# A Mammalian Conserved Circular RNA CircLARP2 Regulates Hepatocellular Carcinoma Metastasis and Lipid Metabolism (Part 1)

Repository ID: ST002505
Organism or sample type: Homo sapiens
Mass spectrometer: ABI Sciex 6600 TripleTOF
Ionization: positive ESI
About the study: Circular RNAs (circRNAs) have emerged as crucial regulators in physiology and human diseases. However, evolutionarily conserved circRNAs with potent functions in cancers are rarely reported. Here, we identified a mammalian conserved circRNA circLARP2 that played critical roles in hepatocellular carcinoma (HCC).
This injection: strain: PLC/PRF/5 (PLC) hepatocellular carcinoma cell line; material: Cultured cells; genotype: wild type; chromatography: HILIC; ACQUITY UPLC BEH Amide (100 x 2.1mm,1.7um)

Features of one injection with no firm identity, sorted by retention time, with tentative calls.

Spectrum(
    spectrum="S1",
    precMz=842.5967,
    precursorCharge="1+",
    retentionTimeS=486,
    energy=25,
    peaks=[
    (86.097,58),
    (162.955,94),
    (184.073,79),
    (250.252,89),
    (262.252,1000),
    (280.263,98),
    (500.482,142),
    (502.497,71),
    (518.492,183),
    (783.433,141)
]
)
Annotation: Tentatively the lipid Hex2Cer 34:2;O2 (C46H85NO13, [M+H-H2O]+).
Peaks:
- 86.097 C5H12N+
- 250.252 C17H32N+
- 262.252 C18H32N+
- 280.263 C18H34NO+
- 500.482 C34H62NO+
- 518.492 C34H64NO2+

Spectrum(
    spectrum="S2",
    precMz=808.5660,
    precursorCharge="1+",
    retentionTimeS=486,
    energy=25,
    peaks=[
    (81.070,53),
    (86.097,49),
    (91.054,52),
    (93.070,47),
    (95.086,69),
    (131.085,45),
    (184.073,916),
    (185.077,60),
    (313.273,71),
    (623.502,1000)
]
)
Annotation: [M+H]+ of C42H82NO11P; a weak lead is CCCCCCCCCCCCCCCC(=O)OCC(COP(=O)([O-])OCC[N+](C)(C)C)OC(=O)CCCCCCCC1OOC(CCCCCCCC)O1 or something close to it. Class: Glycerophospholipids. A better scan would help confirm this. The spectrum may be mixed.
Peaks:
- 81.070 C6H9+
- 86.097 C5H12N+
- 91.054 C7H7+
- 93.070 C7H9+
- 95.086 C7H11+
- 131.085 C10H11+
- 184.073 C5H15NO4P+

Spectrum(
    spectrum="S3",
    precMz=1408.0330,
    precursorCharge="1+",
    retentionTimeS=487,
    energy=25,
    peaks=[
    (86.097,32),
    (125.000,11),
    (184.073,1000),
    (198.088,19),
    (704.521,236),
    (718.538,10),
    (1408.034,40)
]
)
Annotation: Likely the lipid PC 30:1 (C38H74NO8P, [2M+H]+). Another ion of the same compound would help confirm this.
Peaks:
- 184.073 C5H15NO4P+
- 1408.034 C76H149N2O16P2+ precursor

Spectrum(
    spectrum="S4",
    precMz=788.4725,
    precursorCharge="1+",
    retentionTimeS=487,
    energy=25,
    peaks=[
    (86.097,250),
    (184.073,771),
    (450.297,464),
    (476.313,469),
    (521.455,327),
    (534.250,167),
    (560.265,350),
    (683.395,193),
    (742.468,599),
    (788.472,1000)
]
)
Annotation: Mass differences fit CH2O2 to 742.468. Fragments with one fitting formula: 86.097 C5H12N+.

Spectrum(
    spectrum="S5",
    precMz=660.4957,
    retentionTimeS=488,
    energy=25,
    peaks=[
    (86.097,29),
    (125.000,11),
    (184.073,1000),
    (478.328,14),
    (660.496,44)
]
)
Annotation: Tentatively the lipid PC 28:0 (C36H72NO8P, [M+H-H2O]+). Another ion of the same compound would help confirm this.
Peaks:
- 184.073 C5H15NO4P+
- 660.496 C36H71NO7P+ precursor

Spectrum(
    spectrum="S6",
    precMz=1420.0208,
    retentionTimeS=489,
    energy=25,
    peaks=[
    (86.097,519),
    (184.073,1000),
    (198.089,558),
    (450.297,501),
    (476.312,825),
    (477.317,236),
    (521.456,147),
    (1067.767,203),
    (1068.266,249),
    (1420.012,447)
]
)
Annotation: Fragments with one fitting formula: 86.097 C5H12N+.

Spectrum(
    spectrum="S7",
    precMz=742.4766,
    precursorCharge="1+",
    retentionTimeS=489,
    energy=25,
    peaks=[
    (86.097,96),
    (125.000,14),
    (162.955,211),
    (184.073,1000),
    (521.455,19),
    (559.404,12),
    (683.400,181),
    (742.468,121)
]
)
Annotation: Likely the lipid PC 30:1 (C38H74NO8P, [M+K]+). Another ion of the same compound would help confirm this.
Peaks:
- 86.097 C5H12N+
- 162.955 C2H5KO4P+

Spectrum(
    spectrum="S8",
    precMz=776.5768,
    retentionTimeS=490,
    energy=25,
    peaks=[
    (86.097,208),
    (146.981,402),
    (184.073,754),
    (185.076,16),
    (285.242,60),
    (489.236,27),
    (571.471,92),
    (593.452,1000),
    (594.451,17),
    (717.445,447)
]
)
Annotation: Composition C42H83NO9P+; not identified further. A better scan would help confirm this. The spectrum may be mixed.

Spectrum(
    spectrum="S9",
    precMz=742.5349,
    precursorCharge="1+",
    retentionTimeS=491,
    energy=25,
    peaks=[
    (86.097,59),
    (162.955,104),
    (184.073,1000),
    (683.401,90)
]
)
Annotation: Tentative composition C41H77NO8P+.
Peaks:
- 86.097 C5H12N+
- 184.073 C5H15NO4P+

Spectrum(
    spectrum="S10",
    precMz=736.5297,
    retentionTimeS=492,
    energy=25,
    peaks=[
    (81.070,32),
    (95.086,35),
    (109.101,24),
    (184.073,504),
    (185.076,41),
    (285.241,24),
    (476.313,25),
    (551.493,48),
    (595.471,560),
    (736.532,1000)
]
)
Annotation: Fragments with one fitting formula: 95.086 C7H11+, 81.070 C6H9+. The spectrum may be mixed.

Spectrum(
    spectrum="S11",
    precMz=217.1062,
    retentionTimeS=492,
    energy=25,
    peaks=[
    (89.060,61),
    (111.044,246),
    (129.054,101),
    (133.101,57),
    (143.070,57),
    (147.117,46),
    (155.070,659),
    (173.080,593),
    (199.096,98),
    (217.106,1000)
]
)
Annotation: C10H17O5+; most likely C10H16O5 as [M+H]+. No structure assigned.
Peaks:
- 89.060 C4H9O2+ (C6H8O3 lost)
- 111.044 C6H7O2+ (C4H10O3 lost)
- 129.054 C6H9O3+ (C4H8O2 lost)
- 143.070 C7H11O3+ (C3H6O2 lost)
- 155.070 C8H11O3+ (C2H6O2 lost)
- 173.080 C8H13O4+ (C2H4O lost)
- 217.106 C10H17O5+ precursor
Possible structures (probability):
- 0.29 Lactone G (AA-DEG), O=C1CCCCC(=O)OCCOCCO1 as [M+H]+
- 0.05 bis(2-hydroxyethyl) hexanedioate, O=C(CCCCC(=O)OCCO)OCCO as [M+H-H2O]+
- 0.66 other

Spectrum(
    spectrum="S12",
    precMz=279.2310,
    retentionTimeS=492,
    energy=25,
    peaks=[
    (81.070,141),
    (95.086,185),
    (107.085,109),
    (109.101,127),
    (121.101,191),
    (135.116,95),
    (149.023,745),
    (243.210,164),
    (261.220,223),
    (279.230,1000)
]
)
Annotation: Composition C18H31O2+; not identified further.
Peaks:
- 81.070 C6H9+ (C12H22O2 lost)
- 95.086 C7H11+ (C11H20O2 lost)
- 107.085 C8H11+ (C10H20O2 lost)
- 109.101 C8H13+ (C10H18O2 lost)
- 121.101 C9H13+ (C9H18O2 lost)
- 135.116 C10H15+ (C8H16O2 lost)
- 243.210 C18H27+ (2 H2O lost)
- 279.230 C18H31O2+ precursor

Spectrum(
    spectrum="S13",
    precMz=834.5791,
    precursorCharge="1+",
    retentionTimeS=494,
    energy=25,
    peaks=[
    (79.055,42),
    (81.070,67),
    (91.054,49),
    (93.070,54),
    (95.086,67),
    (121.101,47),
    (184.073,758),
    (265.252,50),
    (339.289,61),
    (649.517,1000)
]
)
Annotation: Fragments with one fitting formula: 95.086 C7H11+, 93.070 C7H9+, 81.070 C6H9+. The spectrum may be mixed.

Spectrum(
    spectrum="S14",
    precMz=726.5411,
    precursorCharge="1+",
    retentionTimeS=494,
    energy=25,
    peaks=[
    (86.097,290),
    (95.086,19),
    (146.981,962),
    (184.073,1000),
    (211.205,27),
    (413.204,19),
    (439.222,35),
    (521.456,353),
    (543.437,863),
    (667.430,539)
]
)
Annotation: Tentative composition C41H77NO7P+. The spectrum may be mixed.

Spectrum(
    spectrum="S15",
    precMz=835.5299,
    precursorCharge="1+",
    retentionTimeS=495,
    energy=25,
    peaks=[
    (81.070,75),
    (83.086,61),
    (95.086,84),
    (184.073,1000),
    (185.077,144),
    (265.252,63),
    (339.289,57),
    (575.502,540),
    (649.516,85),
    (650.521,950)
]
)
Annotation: Fragments with one fitting formula: 95.086 C7H11+, 83.086 C6H11+, 81.070 C6H9+.

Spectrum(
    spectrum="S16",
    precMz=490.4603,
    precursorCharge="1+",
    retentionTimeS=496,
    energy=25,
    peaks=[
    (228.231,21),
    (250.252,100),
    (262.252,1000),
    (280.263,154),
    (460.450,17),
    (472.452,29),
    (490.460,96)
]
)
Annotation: C32H60NO2+; most likely C32H61NO3 as [M+H-H2O]+. No structure assigned.
Peaks:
- 250.252 C17H32N+
- 262.252 C18H32N+
- 280.263 C18H34NO+
- 490.460 C32H60NO2+ precursor

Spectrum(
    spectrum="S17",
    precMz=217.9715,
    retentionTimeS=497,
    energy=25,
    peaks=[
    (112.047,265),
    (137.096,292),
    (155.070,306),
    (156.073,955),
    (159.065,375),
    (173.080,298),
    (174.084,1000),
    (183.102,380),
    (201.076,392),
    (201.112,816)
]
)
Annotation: No annotation.

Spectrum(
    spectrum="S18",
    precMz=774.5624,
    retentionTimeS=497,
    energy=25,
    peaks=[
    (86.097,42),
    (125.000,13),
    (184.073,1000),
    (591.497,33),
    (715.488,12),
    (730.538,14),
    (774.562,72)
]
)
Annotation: C42H81NO9P+; most likely C42H80NO9P as [M+H]+. No structure assigned. Class: Glycerophospholipids.
Peaks:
- 86.097 C5H12N+
- 184.073 C5H15NO4P+
- 774.562 C42H81NO9P+ precursor

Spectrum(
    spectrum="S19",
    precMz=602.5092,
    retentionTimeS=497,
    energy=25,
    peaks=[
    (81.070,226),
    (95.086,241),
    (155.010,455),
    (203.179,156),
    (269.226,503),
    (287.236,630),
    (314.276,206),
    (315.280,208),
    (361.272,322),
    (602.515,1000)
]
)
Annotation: Fragments with one fitting formula: 95.086 C7H11+, 81.070 C6H9+.

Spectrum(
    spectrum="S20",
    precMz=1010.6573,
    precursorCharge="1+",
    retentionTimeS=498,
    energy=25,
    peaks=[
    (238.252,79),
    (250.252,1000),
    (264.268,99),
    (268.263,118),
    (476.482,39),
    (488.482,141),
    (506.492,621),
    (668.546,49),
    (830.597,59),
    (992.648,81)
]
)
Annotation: C51H96NO18+; most likely C51H95NO18 as [M+H]+. No structure assigned.
Peaks:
- 238.252 C16H32N+
- 250.252 C17H32N+
- 264.268 C18H34N+
- 268.263 C17H34NO+
- 488.482 C33H62NO+
- 506.492 C33H64NO2+
- 668.546 C39H74NO7+
- 830.597 C45H84NO12+ (C6H12O6 lost)
Possible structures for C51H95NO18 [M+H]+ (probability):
- 0.28 CCCCCCCCCCCCC=CC(O)C(COC1OC(CO)C(OC2OC(CO)C(OC3OC(CO)C(O)C(O)C3O)C(O)C2O)C(O)C1O)NC(=O)CCCCCCCCCCCCCCC
- 0.72 other

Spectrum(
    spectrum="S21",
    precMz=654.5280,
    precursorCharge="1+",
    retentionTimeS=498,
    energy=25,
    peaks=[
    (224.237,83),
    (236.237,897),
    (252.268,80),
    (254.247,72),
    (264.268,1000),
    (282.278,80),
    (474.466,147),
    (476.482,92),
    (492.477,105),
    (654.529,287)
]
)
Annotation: Tentatively the lipid HexCer 32:1;O2 (C38H73NO8, [M+H-H2O]+).
Peaks:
- 224.237 C15H30N+
- 236.237 C16H30N+
- 252.268 C17H34N+
- 254.247 C16H32NO+
- 264.268 C18H34N+
- 282.278 C18H36NO+
- 474.466 C32H60NO+ (C6H12O6 lost)
- 476.482 C32H62NO+ (C6H10O6 lost)
- 492.477 C32H62NO2+ (C6H10O5 lost)
- 654.529 C38H72NO7+ precursor

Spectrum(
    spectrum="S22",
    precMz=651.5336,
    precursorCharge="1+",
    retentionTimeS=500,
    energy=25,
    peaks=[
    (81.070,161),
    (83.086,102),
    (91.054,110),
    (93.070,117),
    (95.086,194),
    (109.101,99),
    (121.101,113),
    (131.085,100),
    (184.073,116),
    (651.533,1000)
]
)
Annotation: Formula candidates: C43H71O4+ (score 0.86, explains 100%). Assuming C43H71O4+: main product ions: 131.085 C10H11+, 121.101 C9H13+, 109.101 C8H13+, 95.086 C7H11+, 93.070 C7H9+, 91.054 C7H7+, 83.086 C6H11+, 81.070 C6H9+.

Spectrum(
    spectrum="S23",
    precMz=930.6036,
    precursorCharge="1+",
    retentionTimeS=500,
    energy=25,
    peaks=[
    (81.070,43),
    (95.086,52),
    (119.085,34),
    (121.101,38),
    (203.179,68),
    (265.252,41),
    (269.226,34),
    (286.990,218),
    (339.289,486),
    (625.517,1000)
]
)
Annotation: Tentatively the lipid PI 40:5 (C49H85O13P, [M+NH4]+).
Peaks:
- 81.070 C6H9+
- 95.086 C7H11+
- 203.179 C15H23+
- 265.252 C18H33O+
- 339.289 C21H39O3+

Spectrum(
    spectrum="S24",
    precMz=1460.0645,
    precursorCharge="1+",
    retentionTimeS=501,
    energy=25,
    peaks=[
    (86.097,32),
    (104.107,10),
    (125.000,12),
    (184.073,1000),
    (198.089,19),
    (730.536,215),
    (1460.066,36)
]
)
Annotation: Likely the lipid PC 32:2 (C40H76NO8P, [2M+H]+). Another ion of the same compound would help confirm this.
Peaks:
- 184.073 C5H15NO4P+
- 1460.066 C80H153N2O16P2+ precursor

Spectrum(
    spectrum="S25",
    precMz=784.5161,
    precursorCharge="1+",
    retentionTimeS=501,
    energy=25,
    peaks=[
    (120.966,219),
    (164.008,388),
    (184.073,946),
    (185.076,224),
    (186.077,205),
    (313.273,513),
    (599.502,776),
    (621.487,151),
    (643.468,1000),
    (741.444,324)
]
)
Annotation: Unknown.

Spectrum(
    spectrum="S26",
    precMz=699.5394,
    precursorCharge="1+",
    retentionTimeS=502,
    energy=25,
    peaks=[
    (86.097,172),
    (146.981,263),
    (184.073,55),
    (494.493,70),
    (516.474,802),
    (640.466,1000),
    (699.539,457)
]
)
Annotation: Composition C37H77N2NaO6P+; not identified further.
Peaks:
- 86.097 C5H12N+
- 146.981 C2H5NaO4P+
- 494.493 C32H64NO2+
- 516.474 C32H63NNaO2+ (C5H14NO4P lost)
- 699.539 C37H77N2NaO6P+ precursor

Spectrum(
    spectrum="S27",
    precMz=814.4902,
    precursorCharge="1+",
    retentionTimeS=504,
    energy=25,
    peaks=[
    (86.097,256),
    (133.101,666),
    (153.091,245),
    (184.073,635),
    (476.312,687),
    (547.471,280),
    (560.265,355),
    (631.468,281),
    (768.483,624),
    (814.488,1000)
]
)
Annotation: Fragments with one fitting formula: 133.101 C10H13+, 86.097 C5H12N+.

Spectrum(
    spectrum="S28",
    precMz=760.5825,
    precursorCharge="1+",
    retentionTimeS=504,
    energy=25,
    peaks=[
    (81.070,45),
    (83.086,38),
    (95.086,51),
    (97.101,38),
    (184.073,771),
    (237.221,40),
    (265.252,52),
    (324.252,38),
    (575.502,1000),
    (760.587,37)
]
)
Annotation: Tentative composition C42H83NO8P+. The spectrum may be mixed.
Peaks:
- 81.070 C6H9+
- 95.086 C7H11+
- 184.073 C5H15NO4P+
- 237.221 C16H29O+
- 265.252 C18H33O+
- 575.502 C37H67O4+ (C5H16NO4P lost)
- 760.587 C42H83NO8P+ precursor

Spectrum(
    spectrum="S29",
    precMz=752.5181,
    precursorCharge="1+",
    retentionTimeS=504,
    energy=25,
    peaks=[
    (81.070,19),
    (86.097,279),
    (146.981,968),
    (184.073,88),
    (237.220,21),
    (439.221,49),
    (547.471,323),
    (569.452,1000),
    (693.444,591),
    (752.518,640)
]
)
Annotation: Composition C40H76NNaO8P+; not identified further.

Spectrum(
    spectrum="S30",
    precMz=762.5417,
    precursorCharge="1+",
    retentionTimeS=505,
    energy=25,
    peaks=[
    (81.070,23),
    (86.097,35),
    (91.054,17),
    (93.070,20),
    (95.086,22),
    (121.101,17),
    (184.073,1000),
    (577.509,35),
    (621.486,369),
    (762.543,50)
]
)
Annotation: Tentatively the lipid PC O-36:7 (C44H76NO7P, [M+H]+). The spectrum may be mixed.
Peaks:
- 184.073 C5H15NO4P+
- 762.543 C44H77NO7P+ precursor

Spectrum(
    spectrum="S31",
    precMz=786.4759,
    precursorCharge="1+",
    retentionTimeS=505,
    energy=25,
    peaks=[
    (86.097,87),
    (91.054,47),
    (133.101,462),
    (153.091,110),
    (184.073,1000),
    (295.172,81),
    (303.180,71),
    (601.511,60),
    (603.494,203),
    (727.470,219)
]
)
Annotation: Fragments with one fitting formula: 133.101 C10H13+, 86.097 C5H12N+.

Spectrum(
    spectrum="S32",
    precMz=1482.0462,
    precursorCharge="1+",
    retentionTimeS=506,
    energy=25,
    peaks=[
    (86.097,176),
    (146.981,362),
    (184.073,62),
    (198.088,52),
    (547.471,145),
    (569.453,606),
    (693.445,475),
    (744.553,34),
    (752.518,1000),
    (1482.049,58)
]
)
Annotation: Composition C80H152N2NaO16P2+; not identified further. Another ion of the same compound would help confirm this. Some main peaks are unassigned, so the spectrum may be mixed.

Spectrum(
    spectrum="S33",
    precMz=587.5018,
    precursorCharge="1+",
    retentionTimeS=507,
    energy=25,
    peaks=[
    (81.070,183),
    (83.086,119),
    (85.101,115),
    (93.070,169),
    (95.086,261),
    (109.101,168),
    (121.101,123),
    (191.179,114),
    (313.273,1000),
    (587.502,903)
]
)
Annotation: Tentative composition C38H67O4+.
Peaks:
- 81.070 C6H9+
- 83.086 C6H11+
- 85.101 C6H13+
- 93.070 C7H9+
- 95.086 C7H11+
- 109.101 C8H13+
- 121.101 C9H13+
- 191.179 C14H23+
- 587.502 C38H67O4+ precursor

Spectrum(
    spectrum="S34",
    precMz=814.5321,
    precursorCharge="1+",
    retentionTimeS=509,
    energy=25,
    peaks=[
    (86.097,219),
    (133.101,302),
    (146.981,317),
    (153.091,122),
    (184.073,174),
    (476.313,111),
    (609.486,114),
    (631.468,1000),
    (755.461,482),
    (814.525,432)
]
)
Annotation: Tentative composition C45H78NNaO8P+.
Peaks:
- 86.097 C5H12N+
- 133.101 C10H13+
- 146.981 C2H5NaO4P+
- 153.091 C9H13O2+
- 755.461 C42H69NaO8P+ (C3H9N lost)
